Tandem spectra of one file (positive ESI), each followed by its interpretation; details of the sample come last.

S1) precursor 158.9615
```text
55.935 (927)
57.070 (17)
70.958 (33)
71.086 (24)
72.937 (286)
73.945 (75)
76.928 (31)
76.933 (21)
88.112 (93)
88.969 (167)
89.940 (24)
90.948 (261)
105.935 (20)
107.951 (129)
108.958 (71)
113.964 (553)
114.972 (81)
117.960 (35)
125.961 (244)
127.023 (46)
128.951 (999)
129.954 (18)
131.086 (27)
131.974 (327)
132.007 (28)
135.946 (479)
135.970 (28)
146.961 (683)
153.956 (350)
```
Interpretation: Reads as inorganic or metal-containing ion. (p = 0.80). tR 143 s.

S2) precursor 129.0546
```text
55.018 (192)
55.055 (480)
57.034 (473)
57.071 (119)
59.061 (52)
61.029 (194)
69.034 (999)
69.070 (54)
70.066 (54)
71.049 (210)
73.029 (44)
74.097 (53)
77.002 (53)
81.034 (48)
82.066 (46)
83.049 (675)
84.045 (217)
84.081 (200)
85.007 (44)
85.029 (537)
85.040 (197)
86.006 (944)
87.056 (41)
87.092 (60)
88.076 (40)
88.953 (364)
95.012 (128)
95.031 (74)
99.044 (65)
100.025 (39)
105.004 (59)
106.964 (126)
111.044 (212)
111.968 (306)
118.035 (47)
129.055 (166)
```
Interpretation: Precursor loses H2O to 111.044, CH2O2 to 83.049, C2H4O2 to 69.034, C2H2O3 to 55.055. Low-mass fragments fit 99.044 C5H7O2+, 85.040 C3H5N2O+, 85.029 C4H5O2+, 84.045 C4H6NO+, 83.049 C5H7O+, 71.049 C4H7O+, 69.070 C5H9+, 69.034 C4H5O+, 61.029 C2H5O2+, 59.061 C2H7N2+, 57.071 C4H9+, 57.034 C3H5O+, 55.055 C4H7+, 55.018 C3H3O+. tR 143 s.

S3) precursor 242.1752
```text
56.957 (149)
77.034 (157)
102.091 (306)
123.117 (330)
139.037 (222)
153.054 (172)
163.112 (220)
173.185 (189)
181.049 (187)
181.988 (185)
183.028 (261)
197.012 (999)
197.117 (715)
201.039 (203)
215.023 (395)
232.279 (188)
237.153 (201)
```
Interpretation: Tentative composition C13H24NO3+. This scan alone may not settle the call. tR 132 s.

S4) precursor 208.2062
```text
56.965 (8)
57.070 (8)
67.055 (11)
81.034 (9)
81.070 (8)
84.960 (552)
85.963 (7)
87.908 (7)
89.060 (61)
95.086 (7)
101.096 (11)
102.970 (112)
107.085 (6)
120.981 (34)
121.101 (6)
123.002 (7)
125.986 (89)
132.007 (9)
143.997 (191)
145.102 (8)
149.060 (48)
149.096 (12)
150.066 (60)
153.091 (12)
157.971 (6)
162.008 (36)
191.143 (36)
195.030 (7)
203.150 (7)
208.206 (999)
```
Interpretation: Tentative composition C14H26N+. This spectrum alone may not be enough to confirm it. tR 142 s.

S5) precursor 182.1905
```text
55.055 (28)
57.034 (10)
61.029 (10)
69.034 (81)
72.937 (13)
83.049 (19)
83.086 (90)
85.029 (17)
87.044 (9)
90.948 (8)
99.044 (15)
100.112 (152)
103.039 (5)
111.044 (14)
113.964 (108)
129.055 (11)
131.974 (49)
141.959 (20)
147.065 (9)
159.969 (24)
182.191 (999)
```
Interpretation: Tentative composition C12H24N+. tR 128 s.

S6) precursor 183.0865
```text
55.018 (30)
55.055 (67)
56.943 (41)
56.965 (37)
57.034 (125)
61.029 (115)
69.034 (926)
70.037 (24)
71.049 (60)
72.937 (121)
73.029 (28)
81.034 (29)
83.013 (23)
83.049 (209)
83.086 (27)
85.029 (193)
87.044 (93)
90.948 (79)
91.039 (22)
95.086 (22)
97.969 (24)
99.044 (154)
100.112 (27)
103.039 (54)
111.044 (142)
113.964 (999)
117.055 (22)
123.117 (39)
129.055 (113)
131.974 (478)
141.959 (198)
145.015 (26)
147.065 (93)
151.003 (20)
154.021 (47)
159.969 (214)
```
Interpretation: Ion formula C6H15O6+; adduct and structure open. tR 135 s.

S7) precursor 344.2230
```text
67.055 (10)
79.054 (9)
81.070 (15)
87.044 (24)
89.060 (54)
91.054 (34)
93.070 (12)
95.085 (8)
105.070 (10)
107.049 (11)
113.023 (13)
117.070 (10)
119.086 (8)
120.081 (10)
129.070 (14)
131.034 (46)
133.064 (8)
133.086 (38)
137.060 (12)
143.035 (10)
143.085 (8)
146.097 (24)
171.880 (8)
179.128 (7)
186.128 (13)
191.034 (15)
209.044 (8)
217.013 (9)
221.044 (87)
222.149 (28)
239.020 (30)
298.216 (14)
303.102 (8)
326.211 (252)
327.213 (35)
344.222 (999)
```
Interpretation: Tentative composition C21H30NO3+. This scan alone may not settle the call. (p = 0.68). tR 145 s.
Peaks:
  67.055 = C5H7+
  81.070 = C6H9+
  87.044 = C4H7O2+
  91.054 = C7H7+
  93.070 = C7H9+
  107.049 = C7H7O+
  113.023 = C5H5O3+
  120.081 = C8H10N+
  129.070 = C10H9+
  137.060 = C8H9O2+
  146.097 = C10H12N+
  186.128 = C13H16N+
  222.149 = C13H20NO2+
  298.216 = C20H28NO+ (CH2O2 lost)
  326.211 = C21H28NO2+ (H2O lost)
  344.222 = precursor

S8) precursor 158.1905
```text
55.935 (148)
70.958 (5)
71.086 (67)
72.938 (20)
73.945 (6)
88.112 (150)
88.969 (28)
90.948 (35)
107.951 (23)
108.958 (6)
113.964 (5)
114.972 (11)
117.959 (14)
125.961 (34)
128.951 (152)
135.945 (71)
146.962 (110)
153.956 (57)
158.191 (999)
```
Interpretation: Ion formula C10H24N+; adduct and structure open. tR 141 s.

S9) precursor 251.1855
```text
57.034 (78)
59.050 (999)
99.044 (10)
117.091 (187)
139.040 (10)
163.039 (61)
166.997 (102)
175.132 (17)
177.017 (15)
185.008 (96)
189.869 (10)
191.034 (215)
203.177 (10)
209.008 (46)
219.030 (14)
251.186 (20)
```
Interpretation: Tentatively Tetrapropylene glycol, CC(O)COC(C)COC(C)COC(C)CO (C12H26O5, [M+H]+). Class: Organooxygen compounds. (p = 0.50). tR 130 s.
Ranked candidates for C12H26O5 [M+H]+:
  50% Tetrapropylene glycol, CC(O)COC(C)COC(C)COC(C)CO
  7% CC(O)COCC(C)OC(C)COCC(C)O
  6% 1-[2-[2-(2-hydroxypropoxy)propoxy]propoxy]propan-2-ol, CC(O)COCC(C)OCC(C)OCC(C)O
  4% 3-[3-[3-(3-hydroxypropoxy)propoxy]propoxy]propan-1-ol, OCCCOCCCOCCCOCCCO
  33% other
Peaks:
  57.034 = C3H5O+
  59.050 = C3H7O+
  117.091 = C6H13O2+
  251.186 = precursor

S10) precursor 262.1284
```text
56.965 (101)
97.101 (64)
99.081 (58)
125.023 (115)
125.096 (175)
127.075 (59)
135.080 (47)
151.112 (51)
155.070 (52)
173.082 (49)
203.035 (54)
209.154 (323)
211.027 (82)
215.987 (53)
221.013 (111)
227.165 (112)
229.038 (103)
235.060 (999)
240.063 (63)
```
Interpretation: Low-mass fragments fit 125.096 C8H13O+, 99.081 C6H11O+, 97.101 C7H13+. tR 134 s.

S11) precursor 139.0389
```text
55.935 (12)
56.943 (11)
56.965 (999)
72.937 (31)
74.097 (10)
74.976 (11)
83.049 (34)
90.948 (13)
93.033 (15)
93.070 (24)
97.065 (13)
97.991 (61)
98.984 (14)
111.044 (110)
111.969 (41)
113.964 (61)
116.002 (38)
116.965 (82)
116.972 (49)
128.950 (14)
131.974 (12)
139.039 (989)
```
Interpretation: Tentative composition C7H7O3+. tR 128 s.

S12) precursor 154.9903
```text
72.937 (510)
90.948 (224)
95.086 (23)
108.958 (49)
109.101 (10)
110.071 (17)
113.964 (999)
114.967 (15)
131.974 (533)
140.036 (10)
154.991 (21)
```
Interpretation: Reads as inorganic or metal-containing ion. (p = 0.80). tR 133 s.

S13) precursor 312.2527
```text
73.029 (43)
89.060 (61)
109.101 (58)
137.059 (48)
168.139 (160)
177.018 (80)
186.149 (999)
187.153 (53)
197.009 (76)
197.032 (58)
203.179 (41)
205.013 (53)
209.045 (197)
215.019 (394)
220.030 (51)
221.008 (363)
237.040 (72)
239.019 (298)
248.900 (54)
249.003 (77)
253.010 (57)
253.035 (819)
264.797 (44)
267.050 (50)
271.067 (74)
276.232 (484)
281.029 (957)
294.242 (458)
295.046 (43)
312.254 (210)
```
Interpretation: Tentative composition C18H34NO3+. Some main peaks are unassigned, so the spectrum may be mixed. tR 137 s.

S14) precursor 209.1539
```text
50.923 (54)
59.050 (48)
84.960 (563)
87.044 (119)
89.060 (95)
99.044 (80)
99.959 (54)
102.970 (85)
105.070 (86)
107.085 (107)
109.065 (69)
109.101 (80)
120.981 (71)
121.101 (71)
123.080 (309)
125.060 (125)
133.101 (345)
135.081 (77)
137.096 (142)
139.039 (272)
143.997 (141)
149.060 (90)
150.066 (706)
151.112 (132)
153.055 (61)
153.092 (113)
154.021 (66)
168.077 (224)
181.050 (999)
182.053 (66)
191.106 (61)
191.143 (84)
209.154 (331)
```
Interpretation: Tentative composition C13H21O2+. tR 135 s.

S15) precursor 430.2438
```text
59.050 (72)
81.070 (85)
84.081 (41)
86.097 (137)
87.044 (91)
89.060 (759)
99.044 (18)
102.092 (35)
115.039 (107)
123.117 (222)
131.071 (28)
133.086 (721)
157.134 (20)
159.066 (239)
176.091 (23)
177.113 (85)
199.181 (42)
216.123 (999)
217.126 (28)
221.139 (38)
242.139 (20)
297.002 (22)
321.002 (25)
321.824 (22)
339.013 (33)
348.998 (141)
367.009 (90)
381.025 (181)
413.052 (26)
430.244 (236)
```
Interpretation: Tentatively COC(=O)CCC(=O)OCCN1C(C)(C)CC(OC(=O)CCC(=O)OC)CC1(C)C (C21H35NO8, [M+H]+). (p = 0.62). tR 136 s.
Ranked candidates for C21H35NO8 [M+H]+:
  62% COC(=O)CCC(=O)OCCN1C(C)(C)CC(OC(=O)CCC(=O)OC)CC1(C)C
  38% other
Peaks:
  59.050 = C3H7O+
  81.070 = C6H9+
  84.081 = C5H10N+
  86.097 = C5H12N+
  87.044 = C4H7O2+
  89.060 = C4H9O2+
  115.039 = C5H7O3+
  123.117 = C9H15+
  133.086 = C6H13O3+
  159.066 = C7H11O4+
  177.113 = C8H17O4+
  216.123 = C10H18NO4+
  430.244 = precursor

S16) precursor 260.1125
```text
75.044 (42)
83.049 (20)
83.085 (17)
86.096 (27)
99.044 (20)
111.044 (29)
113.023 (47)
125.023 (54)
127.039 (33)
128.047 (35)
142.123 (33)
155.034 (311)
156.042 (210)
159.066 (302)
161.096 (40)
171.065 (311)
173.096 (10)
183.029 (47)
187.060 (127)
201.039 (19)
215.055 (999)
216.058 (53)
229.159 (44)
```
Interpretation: Tentative composition C11H18NO6+. (p = 0.58). tR 137 s.
Peaks:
  75.044 = C3H7O2+
  113.023 = C5H5O3+
  125.023 = C6H5O3+
  155.034 = C7H7O4+
  156.042 = C7H8O4+•
  159.066 = C7H11O4+
  171.065 = C8H11O4+ (C3H7NO2 lost)
  183.029 = C8H7O5+ (C3H11NO lost)
  187.060 = C8H11O5+ (C3H7NO lost)
  215.055 = C9H11O6+ (C2H7N lost)

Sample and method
Source given for the study: environmental samples
Instrument: Q Exactive
Study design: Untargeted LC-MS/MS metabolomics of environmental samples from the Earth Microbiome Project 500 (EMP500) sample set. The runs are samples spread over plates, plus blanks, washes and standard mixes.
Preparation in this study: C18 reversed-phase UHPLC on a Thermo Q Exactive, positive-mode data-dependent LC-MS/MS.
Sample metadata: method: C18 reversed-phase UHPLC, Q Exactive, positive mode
Title: EMP 500 Metabolomics
Keywords: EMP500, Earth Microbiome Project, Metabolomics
